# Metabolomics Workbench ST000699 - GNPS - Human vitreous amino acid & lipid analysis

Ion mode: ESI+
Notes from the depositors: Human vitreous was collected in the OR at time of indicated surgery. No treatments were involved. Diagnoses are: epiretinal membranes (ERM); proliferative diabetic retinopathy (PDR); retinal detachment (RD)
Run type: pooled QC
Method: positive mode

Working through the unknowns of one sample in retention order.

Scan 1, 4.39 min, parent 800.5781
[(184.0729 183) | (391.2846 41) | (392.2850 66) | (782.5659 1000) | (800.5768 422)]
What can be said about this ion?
Tentatively the lipid PC 36:3;O (C44H82NO9P, [M+H]+).
Peaks: 184.0729 C5H15NO4P+ | 391.2846 C24H39O4+ | 782.5659 C44H81NO8P+ | 800.5768 precursor

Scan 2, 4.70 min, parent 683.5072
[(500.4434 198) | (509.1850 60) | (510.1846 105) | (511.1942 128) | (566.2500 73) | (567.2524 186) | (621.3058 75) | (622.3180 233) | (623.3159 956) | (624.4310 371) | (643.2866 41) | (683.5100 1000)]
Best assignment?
Ion formula probably C36H73N2NaO6P+.

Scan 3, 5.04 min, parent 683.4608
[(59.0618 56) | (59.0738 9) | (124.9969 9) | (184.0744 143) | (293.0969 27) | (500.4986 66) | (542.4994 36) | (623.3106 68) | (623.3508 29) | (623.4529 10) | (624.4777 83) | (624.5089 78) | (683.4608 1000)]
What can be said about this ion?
Ion formula probably C33H68N2O10P+.

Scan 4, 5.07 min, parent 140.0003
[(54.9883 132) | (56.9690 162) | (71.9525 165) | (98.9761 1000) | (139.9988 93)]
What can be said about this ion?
Reads as inorganic or metal-containing ion.

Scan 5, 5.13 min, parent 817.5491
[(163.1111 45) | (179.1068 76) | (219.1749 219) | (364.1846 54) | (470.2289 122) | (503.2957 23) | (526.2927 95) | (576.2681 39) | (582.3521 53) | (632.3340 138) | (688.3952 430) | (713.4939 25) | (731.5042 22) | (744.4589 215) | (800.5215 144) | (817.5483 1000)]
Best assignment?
Ion formula probably C48H73N4O7+. This scan alone may not settle the call.
Peaks: 163.1111 C11H15O+ | 179.1068 C11H15O2+ | 219.1749 C15H23O+ | 364.1846 C18H26N3O5+ | 470.2289 C25H32N3O6+ | 576.2681 C32H38N3O7+ | 582.3521 C33H48N3O6+ | 632.3340 C36H46N3O7+ | 688.3952 C40H54N3O7+ | 713.4939 C45H65N2O5+ | 744.4589 C44H62N3O7+ | 800.5215 C48H70N3O7+ | 817.5483 precursor

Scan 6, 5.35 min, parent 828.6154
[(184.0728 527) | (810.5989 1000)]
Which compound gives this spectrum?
Probably PC 38:3;O, C46H86NO9P, as [M+H]+.
Peaks: 184.0728 C5H15NO4P+ | 810.5989 C46H85NO8P+

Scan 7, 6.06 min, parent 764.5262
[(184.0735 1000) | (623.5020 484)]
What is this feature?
Ion formula probably C43H75NO8P+. This scan alone may not settle the call.
Peaks: 184.0735 C5H15NO4P+

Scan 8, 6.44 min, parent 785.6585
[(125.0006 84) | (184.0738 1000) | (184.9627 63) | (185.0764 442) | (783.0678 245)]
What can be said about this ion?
Probably SM 40:2;O2, C45H89N2O6P, as [M+H]+.
Peaks: 125.0006 C2H6O4P+ | 184.0738 C5H15NO4P+

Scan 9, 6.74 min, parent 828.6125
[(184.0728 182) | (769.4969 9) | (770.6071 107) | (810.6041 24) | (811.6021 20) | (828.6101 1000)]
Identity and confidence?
Tentatively the lipid PC 38:3;O (C46H86NO9P, [M+H]+).
Peaks: 184.0728 C5H15NO4P+ | 770.6071 C44H85NO7P+ | 810.6041 C46H85NO8P+ | 828.6101 precursor

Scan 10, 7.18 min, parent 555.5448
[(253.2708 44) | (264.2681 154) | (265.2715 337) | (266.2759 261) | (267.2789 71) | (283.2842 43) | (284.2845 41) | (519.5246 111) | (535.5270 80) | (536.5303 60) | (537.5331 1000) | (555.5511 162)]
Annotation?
Neutral losses: H2O to 537.5331, 2 H2O to 519.5246.

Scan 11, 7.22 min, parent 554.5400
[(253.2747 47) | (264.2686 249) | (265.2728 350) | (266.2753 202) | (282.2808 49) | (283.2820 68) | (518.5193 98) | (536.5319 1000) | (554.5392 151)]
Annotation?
Ion formula probably C35H70NO3+. The selected precursor is its M+2 isotope peak.

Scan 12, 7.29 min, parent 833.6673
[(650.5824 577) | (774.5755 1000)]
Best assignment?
Ion formula probably C46H94N2O8P+.

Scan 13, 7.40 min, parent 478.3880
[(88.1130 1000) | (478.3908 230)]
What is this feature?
Ion formula probably C29H52NO4+. Likely class: Steroids and steroid derivatives.
Peaks: 88.1130 C5H14N+ | 478.3908 precursor

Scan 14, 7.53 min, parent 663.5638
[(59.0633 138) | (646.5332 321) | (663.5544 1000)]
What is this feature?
Ion formula probably C40H75N2O5+. This ion alone may not settle the call.

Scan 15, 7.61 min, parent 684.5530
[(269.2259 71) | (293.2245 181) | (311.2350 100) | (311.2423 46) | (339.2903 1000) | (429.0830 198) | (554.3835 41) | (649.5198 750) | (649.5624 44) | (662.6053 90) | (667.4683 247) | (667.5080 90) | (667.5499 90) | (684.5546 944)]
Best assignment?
Ion C43H74NO5+, likely [M+NH4]+ of C43H70O5; structure open. This scan alone may not settle the call.
Peaks: 269.2259 C20H29+ | 339.2903 C21H39O3+ | 649.5198 C43H69O4+ | 684.5546 precursor

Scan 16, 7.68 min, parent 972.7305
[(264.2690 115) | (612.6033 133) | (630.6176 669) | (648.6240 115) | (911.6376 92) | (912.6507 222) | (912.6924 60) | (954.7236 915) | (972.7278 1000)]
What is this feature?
Tentatively the lipid Hex2Cer 42:2;O2 (C54H101NO13, [M+H]+).
Peaks: 264.2690 C18H34N+ | 630.6176 C42H80NO2+ | 912.6507 C51H92O13+• | 954.7236 C54H100NO12+ | 972.7278 precursor

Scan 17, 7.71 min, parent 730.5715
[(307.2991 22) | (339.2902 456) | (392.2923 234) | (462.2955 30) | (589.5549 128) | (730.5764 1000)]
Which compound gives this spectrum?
Tentatively the lipid PE O-36:2 (C41H80NO7P, [M+H]+).
Peaks: 307.2991 C21H39O+ | 339.2902 C21H39O3+ | 392.2923 C20H43NO4P+ | 462.2955 C23H45NO6P+ | 589.5549 C39H73O3+ | 730.5764 precursor

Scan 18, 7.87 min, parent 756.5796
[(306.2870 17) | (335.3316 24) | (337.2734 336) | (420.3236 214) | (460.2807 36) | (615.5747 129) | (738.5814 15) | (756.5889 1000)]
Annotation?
Formula candidates: C46H78NO7+ 0.19.

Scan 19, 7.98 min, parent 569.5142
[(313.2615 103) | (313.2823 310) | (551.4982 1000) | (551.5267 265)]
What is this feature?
Ion formula C35H69O5+; adduct and structure open. This ion alone may not settle the call.

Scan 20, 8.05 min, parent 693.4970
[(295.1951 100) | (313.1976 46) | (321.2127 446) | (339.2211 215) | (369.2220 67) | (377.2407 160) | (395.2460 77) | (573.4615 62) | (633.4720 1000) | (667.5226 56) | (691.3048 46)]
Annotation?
Formula candidates: C39H70N2O6P+ 0.10.

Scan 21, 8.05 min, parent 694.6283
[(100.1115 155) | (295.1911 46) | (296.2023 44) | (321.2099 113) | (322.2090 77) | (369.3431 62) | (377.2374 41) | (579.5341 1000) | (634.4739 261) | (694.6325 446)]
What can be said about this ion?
Ion formula probably C43H84NO5+.
Peaks: 100.1115 C6H14N+ | 295.1911 C17H27O4+ | 579.5341 C37H71O4+ | 694.6325 precursor

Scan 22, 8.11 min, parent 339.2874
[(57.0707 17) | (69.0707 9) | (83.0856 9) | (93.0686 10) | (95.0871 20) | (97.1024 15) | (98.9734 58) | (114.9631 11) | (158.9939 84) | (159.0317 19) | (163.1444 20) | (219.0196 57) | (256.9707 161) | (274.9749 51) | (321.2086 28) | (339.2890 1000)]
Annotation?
Ion formula C21H39O3+; adduct and structure open. Possibly formed in the source.
